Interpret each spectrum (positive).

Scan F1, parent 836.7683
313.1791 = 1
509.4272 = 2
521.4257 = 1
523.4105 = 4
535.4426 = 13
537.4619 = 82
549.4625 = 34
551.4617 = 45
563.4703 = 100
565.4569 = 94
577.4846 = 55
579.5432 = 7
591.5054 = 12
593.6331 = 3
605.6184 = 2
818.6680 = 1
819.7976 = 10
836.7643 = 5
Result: Best ion formula, uncertain: C52H102NO6+. Some main peaks are unassigned, so the spectrum may be mixed. Retention 1678 s.

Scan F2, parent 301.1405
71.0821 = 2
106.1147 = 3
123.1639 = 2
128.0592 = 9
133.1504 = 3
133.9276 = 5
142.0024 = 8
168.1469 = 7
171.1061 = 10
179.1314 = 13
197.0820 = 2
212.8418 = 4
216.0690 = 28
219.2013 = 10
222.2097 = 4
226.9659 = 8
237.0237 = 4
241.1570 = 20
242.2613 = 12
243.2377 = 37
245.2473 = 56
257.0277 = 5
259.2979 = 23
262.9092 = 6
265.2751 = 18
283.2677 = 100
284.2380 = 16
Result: Best ion formula, uncertain: C16H22NaO4+. A better scan would help confirm this. Some main peaks are unassigned, so the spectrum may be mixed. Retention 1685 s.

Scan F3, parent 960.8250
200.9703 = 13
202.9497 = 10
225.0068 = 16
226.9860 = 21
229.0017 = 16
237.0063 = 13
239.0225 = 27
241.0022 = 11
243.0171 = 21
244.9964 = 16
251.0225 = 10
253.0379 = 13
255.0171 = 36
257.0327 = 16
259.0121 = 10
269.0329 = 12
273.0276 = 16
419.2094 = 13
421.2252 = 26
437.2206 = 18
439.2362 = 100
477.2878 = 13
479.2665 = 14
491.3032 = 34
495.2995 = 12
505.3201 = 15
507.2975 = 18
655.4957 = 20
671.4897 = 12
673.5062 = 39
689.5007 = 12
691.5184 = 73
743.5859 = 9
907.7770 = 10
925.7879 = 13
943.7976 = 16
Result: Precursor loses NH3 to 943.7976, H2O + NH3 to 925.7879. Retention 1686 s.

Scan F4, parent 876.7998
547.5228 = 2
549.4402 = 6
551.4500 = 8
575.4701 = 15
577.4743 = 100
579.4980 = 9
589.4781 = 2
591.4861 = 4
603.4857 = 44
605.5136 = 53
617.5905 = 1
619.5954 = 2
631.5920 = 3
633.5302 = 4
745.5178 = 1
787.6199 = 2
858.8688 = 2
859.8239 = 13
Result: Ion formula C55H106NO6+; adduct and structure open. Retention 1697 s.

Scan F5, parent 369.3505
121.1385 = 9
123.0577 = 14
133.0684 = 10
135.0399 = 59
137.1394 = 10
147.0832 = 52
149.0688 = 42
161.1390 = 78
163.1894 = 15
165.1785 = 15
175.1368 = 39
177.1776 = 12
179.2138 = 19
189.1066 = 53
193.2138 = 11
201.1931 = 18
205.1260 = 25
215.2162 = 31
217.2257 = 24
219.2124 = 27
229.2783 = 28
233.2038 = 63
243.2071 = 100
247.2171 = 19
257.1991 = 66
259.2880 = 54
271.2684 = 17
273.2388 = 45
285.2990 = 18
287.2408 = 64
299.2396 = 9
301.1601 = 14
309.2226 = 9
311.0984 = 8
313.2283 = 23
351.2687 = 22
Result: Best ion formula, uncertain: C27H45+. A better scan would help confirm this. Some main peaks are unassigned, so the spectrum may be mixed. Retention 1707 s.

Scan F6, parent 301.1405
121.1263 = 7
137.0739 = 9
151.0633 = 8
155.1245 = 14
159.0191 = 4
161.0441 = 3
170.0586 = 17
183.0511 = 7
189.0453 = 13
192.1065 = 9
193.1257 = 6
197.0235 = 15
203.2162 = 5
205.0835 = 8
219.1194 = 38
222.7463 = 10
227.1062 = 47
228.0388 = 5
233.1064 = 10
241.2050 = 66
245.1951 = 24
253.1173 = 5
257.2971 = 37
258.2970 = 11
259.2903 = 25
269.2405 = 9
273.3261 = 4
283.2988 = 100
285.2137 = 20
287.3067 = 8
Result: Ion formula C16H22NaO4+; adduct and structure open. A better scan would help confirm this. Some main peaks are unassigned, so the spectrum may be mixed. Retention 1715 s.

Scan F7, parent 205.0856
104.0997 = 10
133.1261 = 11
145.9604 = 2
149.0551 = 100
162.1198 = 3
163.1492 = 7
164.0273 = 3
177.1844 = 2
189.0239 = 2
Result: Ion formula C12H13O3+; adduct and structure open. A better scan would help confirm this. Some main peaks are unassigned, so the spectrum may be mixed. Retention 1716 s.

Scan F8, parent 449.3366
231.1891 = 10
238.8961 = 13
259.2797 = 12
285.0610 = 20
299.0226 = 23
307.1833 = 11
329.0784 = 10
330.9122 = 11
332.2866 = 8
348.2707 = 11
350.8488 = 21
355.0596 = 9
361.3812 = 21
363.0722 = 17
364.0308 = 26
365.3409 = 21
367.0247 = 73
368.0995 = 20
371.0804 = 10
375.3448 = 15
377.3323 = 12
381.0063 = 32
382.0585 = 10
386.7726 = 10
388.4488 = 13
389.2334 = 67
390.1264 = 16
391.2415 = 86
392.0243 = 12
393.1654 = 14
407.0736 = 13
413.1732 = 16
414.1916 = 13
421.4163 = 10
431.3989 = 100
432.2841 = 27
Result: Best ion formula, uncertain: C26H45N2O4+. A better scan would help confirm this. Some main peaks are unassigned, so the spectrum may be mixed. Retention 1719 s.

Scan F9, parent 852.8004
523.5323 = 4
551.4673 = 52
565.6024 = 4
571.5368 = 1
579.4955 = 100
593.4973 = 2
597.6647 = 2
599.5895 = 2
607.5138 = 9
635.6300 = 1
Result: Best ion formula, uncertain: C53H106NO6+. A better scan would help confirm this. Some main peaks are unassigned, so the spectrum may be mixed. Retention 1727 s.

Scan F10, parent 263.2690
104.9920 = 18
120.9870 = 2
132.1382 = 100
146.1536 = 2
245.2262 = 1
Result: Best ion formula, uncertain: C14H35N2O2+. Retention 1736 s.
Annotated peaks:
  132.1382 C7H18NO+

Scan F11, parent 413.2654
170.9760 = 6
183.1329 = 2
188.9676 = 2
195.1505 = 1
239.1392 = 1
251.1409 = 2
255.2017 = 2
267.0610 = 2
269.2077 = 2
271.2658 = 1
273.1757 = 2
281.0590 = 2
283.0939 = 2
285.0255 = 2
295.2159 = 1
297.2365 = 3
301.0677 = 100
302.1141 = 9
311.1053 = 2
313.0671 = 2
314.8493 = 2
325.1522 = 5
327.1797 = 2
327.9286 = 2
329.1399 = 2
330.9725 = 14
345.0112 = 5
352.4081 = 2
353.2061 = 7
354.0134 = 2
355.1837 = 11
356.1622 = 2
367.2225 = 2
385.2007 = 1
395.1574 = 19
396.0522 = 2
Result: Best ion formula, uncertain: C24H38NaO4+. A better scan would help confirm this. Some main peaks are unassigned, so the spectrum may be mixed. Retention 1752 s.

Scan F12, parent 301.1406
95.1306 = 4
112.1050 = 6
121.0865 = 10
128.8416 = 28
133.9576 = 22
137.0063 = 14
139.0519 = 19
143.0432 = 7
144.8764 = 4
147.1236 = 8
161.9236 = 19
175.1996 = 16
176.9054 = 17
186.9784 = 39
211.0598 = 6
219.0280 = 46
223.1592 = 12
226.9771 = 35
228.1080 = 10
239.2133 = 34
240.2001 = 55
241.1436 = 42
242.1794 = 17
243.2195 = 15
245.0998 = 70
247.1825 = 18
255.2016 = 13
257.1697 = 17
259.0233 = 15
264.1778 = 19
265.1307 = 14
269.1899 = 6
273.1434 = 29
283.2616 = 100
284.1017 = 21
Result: Best ion formula, uncertain: C16H22NaO4+. A better scan would help confirm this. Some main peaks are unassigned, so the spectrum may be mixed. Retention 1756 s.

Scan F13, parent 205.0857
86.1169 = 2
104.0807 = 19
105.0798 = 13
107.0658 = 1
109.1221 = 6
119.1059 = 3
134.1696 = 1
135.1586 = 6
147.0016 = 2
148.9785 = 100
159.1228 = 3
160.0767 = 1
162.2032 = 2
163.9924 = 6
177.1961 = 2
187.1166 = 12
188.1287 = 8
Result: Best ion formula, uncertain: C12H13O3+. A better scan would help confirm this. Some main peaks are unassigned, so the spectrum may be mixed. Retention 1756 s.

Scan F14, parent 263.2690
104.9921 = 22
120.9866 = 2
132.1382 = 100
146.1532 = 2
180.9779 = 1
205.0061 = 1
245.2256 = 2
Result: Best ion formula, uncertain: C14H35N2O2+. A better scan would help confirm this. Retention 1767 s.
Annotated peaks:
  132.1382 C7H18NO+

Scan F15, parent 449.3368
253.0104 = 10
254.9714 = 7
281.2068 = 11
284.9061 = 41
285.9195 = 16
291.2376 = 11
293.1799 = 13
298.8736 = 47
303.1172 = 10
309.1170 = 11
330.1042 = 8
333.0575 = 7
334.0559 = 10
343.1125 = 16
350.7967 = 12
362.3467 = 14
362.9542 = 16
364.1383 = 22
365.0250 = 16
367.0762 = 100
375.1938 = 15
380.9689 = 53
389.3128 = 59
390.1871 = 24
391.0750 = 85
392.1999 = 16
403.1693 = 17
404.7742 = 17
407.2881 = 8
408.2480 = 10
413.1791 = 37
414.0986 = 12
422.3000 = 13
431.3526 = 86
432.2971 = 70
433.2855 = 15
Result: Best ion formula, uncertain: C26H45N2O4+. A better scan would help confirm this. Some main peaks are unassigned, so the spectrum may be mixed. Retention 1770 s.

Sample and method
Instrument: LTQ Velos ETD
This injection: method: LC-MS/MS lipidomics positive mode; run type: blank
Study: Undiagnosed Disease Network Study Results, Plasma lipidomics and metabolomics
